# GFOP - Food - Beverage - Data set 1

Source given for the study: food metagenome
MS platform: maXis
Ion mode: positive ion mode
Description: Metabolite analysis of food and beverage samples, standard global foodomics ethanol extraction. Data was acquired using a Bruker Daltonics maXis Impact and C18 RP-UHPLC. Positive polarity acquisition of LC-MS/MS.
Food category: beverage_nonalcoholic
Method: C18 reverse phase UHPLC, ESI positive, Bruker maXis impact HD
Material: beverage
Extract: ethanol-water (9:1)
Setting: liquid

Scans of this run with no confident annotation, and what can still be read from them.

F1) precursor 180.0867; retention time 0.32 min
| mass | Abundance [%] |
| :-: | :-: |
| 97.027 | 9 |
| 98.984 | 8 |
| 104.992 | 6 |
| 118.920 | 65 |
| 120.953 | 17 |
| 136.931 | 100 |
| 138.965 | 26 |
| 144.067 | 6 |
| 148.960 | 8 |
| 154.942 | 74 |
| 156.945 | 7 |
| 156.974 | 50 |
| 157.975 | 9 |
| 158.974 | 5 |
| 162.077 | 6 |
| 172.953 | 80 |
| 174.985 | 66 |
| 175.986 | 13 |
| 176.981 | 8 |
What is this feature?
Tentative composition C6H14NO5+. Some main peaks are unassigned, so the spectrum may be mixed.

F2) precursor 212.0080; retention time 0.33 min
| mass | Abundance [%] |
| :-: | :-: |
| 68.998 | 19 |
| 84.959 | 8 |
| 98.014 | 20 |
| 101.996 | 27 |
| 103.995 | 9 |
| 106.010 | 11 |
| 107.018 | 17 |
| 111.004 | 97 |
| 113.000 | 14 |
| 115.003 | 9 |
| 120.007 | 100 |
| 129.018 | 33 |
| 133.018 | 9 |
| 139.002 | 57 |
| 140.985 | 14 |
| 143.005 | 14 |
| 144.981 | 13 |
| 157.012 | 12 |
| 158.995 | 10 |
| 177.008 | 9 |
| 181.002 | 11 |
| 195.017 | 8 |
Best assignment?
Unassigned.

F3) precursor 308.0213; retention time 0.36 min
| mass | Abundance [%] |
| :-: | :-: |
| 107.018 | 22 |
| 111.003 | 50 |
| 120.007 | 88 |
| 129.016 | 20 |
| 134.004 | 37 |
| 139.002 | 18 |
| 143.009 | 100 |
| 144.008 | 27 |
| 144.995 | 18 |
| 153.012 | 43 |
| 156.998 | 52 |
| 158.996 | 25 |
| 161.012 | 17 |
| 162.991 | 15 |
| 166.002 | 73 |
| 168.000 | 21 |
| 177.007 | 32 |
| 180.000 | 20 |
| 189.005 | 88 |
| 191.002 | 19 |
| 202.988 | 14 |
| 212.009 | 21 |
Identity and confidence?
Reads as calcium adduct ion (CaC9H15NO6Cl+).
